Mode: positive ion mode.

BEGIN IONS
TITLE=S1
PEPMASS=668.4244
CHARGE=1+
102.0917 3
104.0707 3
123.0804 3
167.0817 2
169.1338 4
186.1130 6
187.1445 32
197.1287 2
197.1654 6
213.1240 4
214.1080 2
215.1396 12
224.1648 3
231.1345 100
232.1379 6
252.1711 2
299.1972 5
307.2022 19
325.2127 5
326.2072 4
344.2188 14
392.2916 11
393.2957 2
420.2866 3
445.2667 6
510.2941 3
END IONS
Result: Likely formula C33H57N5O9 ([M+H]+, ion C33H58N5O9+). RT 7.1 min.
Assigned peaks: m/z 169.1338 C9H17N2O+; m/z 186.1130 C9H16NO3+; m/z 187.1445 C9H19N2O2+; m/z 197.1654 C11H21N2O+; m/z 215.1396 C10H19N2O3+; m/z 231.1345 C10H19N2O4+; m/z 299.1972 C15H27N2O4+; m/z 307.2022 C17H27N2O3+; m/z 325.2127 C17H29N2O4+; m/z 344.2188 C16H30N3O5+; m/z 392.2916 C22H38N3O3+; m/z 445.2667 C20H37N4O7+

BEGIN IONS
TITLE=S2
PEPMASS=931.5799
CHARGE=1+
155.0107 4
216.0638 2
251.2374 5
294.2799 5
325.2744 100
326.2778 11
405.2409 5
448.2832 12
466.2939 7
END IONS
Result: Ion formula probably C44H89N2O14P2+. Class: Glycerophospholipids. RT 7.1 min.
Assigned peaks: m/z 251.2374 C17H31O+; m/z 294.2799 C19H36NO+; m/z 325.2744 C20H37O3+; m/z 448.2832 C22H43NO6P+

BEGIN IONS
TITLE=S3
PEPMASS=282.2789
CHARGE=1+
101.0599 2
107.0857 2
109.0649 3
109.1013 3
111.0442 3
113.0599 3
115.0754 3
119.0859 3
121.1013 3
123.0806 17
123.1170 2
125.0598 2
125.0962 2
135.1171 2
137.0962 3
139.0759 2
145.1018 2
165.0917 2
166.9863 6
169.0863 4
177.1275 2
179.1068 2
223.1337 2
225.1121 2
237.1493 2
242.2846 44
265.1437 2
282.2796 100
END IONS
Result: Ion formula probably C18H36NO+. RT 7.2 min.
Assigned peaks: m/z 109.0649 C7H9O+; m/z 109.1013 C8H13+; m/z 119.0859 C9H11+; m/z 121.1013 C9H13+; m/z 123.0806 C8H11O+; m/z 125.0962 C8H13O+; m/z 135.1171 C10H15+; m/z 137.0962 C9H13O+; m/z 282.2796 C18H36NO+ precursor

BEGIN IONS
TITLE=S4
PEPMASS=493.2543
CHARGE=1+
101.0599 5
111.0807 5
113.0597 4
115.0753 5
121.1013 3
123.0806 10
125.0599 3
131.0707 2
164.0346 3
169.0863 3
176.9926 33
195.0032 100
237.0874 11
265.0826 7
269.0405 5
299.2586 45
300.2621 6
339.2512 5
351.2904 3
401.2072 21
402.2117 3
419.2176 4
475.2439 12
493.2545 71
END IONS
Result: Likely the lipid LPG 15:0 (C21H43O9P, [M+Na]+). RT 7.3 min.
Assigned peaks: m/z 101.0599 C5H9O2+; m/z 111.0807 C7H11O+; m/z 115.0753 C6H11O2+; m/z 123.0806 C8H11O+; m/z 176.9926 C3H7NaO5P+; m/z 195.0032 C3H9NaO6P+; m/z 237.0874 C7H19NaO5P+; m/z 265.0826 C8H19NaO6P+; m/z 269.0405 C6H15NaO8P+; m/z 299.2586 C18H35O3+; m/z 339.2512 C18H36NaO4+; m/z 401.2072 C18H35NaO6P+; m/z 419.2176 C18H37NaO7P+; m/z 475.2439 C21H41NaO8P+; m/z 493.2545 C21H43NaO9P+ precursor

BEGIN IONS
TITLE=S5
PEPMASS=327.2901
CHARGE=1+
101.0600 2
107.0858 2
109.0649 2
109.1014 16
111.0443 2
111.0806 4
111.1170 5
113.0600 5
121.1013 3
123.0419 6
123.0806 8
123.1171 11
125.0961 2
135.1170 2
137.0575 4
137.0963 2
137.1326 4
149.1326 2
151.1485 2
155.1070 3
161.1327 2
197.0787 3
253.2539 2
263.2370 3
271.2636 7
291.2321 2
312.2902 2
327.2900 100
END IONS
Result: Ion formula probably C20H39O3+. RT 7.3 min.
Assigned peaks: m/z 101.0600 C5H9O2+; m/z 107.0858 C8H11+; m/z 109.0649 C7H9O+; m/z 109.1014 C8H13+; m/z 111.0443 C6H7O2+; m/z 111.0806 C7H11O+; m/z 111.1170 C8H15+; m/z 113.0600 C6H9O2+; m/z 121.1013 C9H13+; m/z 123.0806 C8H11O+; m/z 123.1171 C9H15+; m/z 125.0961 C8H13O+; m/z 135.1170 C10H15+; m/z 137.0963 C9H13O+; m/z 137.1326 C10H17+; m/z 149.1326 C11H17+; m/z 151.1485 C11H19+; m/z 155.1070 C9H15O2+; m/z 161.1327 C12H17+; m/z 253.2539 C17H33O+; m/z 263.2370 C18H31O+; m/z 271.2636 C17H35O2+; m/z 327.2900 C20H39O3+ precursor

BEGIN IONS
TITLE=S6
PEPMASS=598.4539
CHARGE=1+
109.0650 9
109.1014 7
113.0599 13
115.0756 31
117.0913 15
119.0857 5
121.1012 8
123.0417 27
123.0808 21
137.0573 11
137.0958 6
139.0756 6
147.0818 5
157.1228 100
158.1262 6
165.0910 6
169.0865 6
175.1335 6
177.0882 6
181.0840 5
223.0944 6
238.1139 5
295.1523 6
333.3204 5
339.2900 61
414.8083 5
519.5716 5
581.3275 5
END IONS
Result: Low-mass fragments fit 157.1228 C9H17O2+, 123.0808 C8H11O+, 121.1012 C9H13+, 119.0857 C9H11+, 117.0913 C6H13O2+, 115.0756 C6H11O2+, 113.0599 C6H9O2+, 109.1014 C8H13+, 109.0650 C7H9O+. RT 7.3 min.

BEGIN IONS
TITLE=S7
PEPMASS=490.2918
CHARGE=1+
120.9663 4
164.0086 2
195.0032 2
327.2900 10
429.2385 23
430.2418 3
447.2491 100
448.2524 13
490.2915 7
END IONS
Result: A weak lead: LPE 17:0, C22H46NO7P, [M+Na]+. RT 7.4 min.
Assigned peaks: m/z 327.2900 C20H39O3+; m/z 429.2385 C20H39NaO6P+; m/z 447.2491 C20H41NaO7P+; m/z 490.2915 C22H46NNaO7P+ precursor

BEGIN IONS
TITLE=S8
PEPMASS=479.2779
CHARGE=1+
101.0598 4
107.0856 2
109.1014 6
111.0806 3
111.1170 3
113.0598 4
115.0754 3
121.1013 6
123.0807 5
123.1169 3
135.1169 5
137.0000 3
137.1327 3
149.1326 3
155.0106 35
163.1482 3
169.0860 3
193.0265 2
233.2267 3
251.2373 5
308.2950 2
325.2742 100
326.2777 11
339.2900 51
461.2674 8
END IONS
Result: A weak lead: LPG 17:1, C23H45O9P, [M+H-H2O]+. RT 7.4 min.
Assigned peaks: m/z 109.1014 C8H13+; m/z 121.1013 C9H13+; m/z 123.0807 C8H11O+; m/z 135.1169 C10H15+; m/z 155.0106 C3H8O5P+; m/z 251.2373 C17H31O+; m/z 325.2742 C20H37O3+; m/z 339.2900 C21H39O3+; m/z 461.2674 C23H42O7P+

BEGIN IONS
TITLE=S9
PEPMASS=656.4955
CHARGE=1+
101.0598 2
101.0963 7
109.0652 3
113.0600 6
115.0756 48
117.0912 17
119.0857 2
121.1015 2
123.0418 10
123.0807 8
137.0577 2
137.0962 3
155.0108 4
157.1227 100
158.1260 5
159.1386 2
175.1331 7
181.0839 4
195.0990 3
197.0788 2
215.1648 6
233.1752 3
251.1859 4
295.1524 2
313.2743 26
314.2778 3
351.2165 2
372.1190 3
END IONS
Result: Likely formula C33H66O11 ([M+NH4]+, ion C33H70NO11+). A better scan would help confirm this. RT 7.5 min.
Chance of each structure for C33H66O11 [M+NH4]+: C=CCOCC(C)OCC(C)OCC(C)OCC(C)OCC(C)OCC(C)OCC(C)OCC(C)OCC(C)OCC(C)O (in silico) (0.06); C=CCOC(C)COC(C)COC(C)COC(C)COC(C)COC(C)COC(C)COC(C)COC(C)COC(C)CO (in silico) (0.05); C=CCOCCCOCCCOCCCOCCCOCCCOCCCOCCCOCCCOCCCOCC(C)O (0.04); something else (0.85)
Assigned peaks: m/z 101.0963 C6H13O+; m/z 113.0600 C6H9O2+; m/z 115.0756 C6H11O2+; m/z 117.0912 C6H13O2+; m/z 123.0807 C8H11O+; m/z 157.1227 C9H17O2+; m/z 175.1331 C9H19O3+; m/z 215.1648 C12H23O3+; m/z 313.2743 C19H37O3+

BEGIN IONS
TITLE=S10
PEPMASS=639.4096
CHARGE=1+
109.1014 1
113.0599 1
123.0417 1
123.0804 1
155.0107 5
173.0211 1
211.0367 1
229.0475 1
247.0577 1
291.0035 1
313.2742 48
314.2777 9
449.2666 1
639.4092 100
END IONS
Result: [M+Na]+ of C33H60O10; best candidate, uncertain: Nonoxynol-9, CCCCCCCCCc1ccc(OCCOCCOCCOCCOCCOCCOCCOCCOCCO)cc1. Class: Phenol ethers. This ion alone may not settle the call. RT 7.7 min.
Assigned peaks: m/z 313.2742 C19H37O3+; m/z 639.4092 C33H60NaO10+ precursor

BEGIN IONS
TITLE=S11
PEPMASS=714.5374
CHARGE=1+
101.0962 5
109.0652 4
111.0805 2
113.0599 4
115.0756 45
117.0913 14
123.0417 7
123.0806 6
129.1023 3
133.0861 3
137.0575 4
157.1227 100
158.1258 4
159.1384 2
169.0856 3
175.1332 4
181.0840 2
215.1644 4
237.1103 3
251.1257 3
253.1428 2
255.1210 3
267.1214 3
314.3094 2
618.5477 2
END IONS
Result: Ion formula probably C36H76NO12+. RT 7.7 min.
Chance of each structure for C36H72O12 [M+NH4]+: C=CCOCC(C)OCC(C)OCC(C)OCC(C)OCC(C)OCC(C)OCC(C)OCC(C)OCC(C)OCC(C)OCC(C)O (in silico) (0.09); C=CCOC(C)COC(C)COC(C)COC(C)COC(C)COC(C)COC(C)COC(C)COC(C)COC(C)COC(C)CO (in silico) (0.04); something else (0.87)
Assigned peaks: m/z 101.0962 C6H13O+; m/z 113.0599 C6H9O2+; m/z 115.0756 C6H11O2+; m/z 117.0913 C6H13O2+; m/z 123.0806 C8H11O+; m/z 157.1227 C9H17O2+; m/z 215.1644 C12H23O3+

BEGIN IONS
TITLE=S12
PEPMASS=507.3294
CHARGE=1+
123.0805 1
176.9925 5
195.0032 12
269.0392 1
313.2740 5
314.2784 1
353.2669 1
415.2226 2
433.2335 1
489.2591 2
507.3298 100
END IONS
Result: Ion formula C27H48NaO7+; adduct and structure open. This ion alone may not settle the call. RT 7.7 min.

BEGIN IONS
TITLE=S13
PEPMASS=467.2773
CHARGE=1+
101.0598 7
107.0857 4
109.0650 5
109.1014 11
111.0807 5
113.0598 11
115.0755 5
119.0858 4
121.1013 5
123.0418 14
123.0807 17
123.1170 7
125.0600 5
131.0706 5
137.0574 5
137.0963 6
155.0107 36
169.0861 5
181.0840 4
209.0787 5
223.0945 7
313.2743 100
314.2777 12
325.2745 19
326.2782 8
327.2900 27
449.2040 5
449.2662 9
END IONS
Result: Likely the lipid LPG 16:0 (C22H45O9P, [M+H-H2O]+). RT 7.7 min.
Assigned peaks: m/z 101.0598 C5H9O2+; m/z 109.0650 C7H9O+; m/z 109.1014 C8H13+; m/z 111.0807 C7H11O+; m/z 113.0598 C6H9O2+; m/z 115.0755 C6H11O2+; m/z 121.1013 C9H13+; m/z 123.0807 C8H11O+; m/z 123.1170 C9H15+; m/z 125.0600 C7H9O2+; m/z 131.0706 C6H11O3+; m/z 137.0963 C9H13O+; m/z 155.0107 C3H8O5P+; m/z 169.0861 C9H13O3+; m/z 313.2743 C19H37O3+; m/z 325.2745 C20H37O3+; m/z 327.2900 C20H39O3+; m/z 449.2662 C22H42O7P+

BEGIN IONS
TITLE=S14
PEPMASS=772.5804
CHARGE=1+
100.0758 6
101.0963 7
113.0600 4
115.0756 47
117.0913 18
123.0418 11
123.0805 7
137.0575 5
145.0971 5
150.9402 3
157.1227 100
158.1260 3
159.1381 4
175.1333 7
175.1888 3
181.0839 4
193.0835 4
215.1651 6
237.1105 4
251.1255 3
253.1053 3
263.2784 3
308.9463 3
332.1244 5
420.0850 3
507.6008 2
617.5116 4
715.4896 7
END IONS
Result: Ion formula probably C39H82NO13+. RT 7.9 min.
Chance of each structure for C39H78O13 [M+NH4]+: C=CCOCC(C)OCC(C)OCC(C)OCC(C)OCC(C)OCC(C)OCC(C)OCC(C)OCC(C)OCC(C)OCC(C)OCC(C)O (in silico) (0.09); C=CCOC(C)COC(C)COC(C)COC(C)COC(C)COC(C)COC(C)COC(C)COC(C)COC(C)COC(C)COC(C)CO (in silico) (0.04); something else (0.87)
Assigned peaks: m/z 101.0963 C6H13O+; m/z 113.0600 C6H9O2+; m/z 115.0756 C6H11O2+; m/z 117.0913 C6H13O2+; m/z 123.0805 C8H11O+; m/z 157.1227 C9H17O2+; m/z 159.1381 C9H19O2+; m/z 175.1333 C9H19O3+; m/z 215.1651 C12H23O3+

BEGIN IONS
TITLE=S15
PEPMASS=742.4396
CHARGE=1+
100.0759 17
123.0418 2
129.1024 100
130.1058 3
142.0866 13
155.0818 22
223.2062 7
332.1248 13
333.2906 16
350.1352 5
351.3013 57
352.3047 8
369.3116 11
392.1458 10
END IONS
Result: Likely Nocardimicin C, CCCCCCCCCCCC(OC(=O)C(CCCCN(O)C(C)=O)NC(=O)c1coc(-c2ccccc2O)n1)C(C)C(=O)NC1CCCCNC1=O or a close isomer (C39H59N5O9, [M+H]+). Class: Carboxylic acids and derivatives. RT 7.9 min.
Chance of each structure for C39H59N5O9 [M+H]+: Nocardimicin C, CCCCCCCCCCCC(OC(=O)C(CCCCN(O)C(C)=O)NC(=O)c1coc(-c2ccccc2O)n1)C(C)C(=O)NC1CCCCNC1=O (0.70); something else (0.30)
Assigned peaks: m/z 100.0759 C5H10NO+; m/z 129.1024 C6H13N2O+; m/z 142.0866 C7H12NO2+; m/z 155.0818 C7H11N2O2+; m/z 223.2062 C15H27O+; m/z 332.1248 C16H18N3O5+; m/z 333.2906 C21H37N2O+; m/z 350.1352 C16H20N3O6+; m/z 351.3013 C21H39N2O2+; m/z 369.3116 C21H41N2O3+

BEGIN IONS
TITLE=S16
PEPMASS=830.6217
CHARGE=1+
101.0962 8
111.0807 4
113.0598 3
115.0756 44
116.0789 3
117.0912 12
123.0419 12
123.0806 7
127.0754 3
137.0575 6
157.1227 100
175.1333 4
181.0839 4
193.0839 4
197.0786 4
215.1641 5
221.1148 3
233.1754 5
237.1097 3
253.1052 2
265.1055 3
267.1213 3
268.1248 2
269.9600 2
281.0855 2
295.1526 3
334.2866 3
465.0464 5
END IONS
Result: Ion formula probably C42H88NO14+. RT 8.1 min.
Chance of each structure for C42H84O14 [M+NH4]+: C=CCOC(C)COC(C)COC(C)COC(C)COC(C)COC(C)COC(C)COC(C)COC(C)COC(C)COC(C)COC(C)COC(C)CO (in silico) (0.06); C=CCOCC(C)OCC(C)OCC(C)OCC(C)OCC(C)OCC(C)OCC(C)OCC(C)OCC(C)OCC(C)OCC(C)OCC(C)OCC(C)O (in silico) (0.06); something else (0.88)
Assigned peaks: m/z 101.0962 C6H13O+; m/z 115.0756 C6H11O2+; m/z 117.0912 C6H13O2+; m/z 123.0806 C8H11O+; m/z 157.1227 C9H17O2+; m/z 215.1641 C12H23O3+; m/z 233.1754 C12H25O4+

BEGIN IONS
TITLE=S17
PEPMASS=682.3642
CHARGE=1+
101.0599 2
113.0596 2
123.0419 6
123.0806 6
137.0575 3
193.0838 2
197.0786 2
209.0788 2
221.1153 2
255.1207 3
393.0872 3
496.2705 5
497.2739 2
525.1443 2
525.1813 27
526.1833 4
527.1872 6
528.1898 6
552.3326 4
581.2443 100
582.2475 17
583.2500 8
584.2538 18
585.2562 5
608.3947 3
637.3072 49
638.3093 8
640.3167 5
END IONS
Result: Precursor loses C2H7N to 637.3072. Low-mass fragments fit 123.0806 C8H11O+. RT 8.3 min.

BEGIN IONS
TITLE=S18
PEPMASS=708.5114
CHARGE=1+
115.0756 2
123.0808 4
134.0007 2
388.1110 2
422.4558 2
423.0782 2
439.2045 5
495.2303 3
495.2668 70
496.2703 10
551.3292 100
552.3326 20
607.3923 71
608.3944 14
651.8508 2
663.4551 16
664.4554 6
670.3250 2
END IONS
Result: Candidate ion formulas, none certain: C37H76NO7P2+, score 0.20. Precursor loses C2H7N to 663.4551. RT 8.9 min.

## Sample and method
Species: Streptomyces sp.
MS platform: Q Exactive
Sample metadata: material: culture extract; extract: methanol; time: 14 days; method: C18 reversed phase, positive mode DDA, Q Exactive; medium: ISP-2 agar
Dataset: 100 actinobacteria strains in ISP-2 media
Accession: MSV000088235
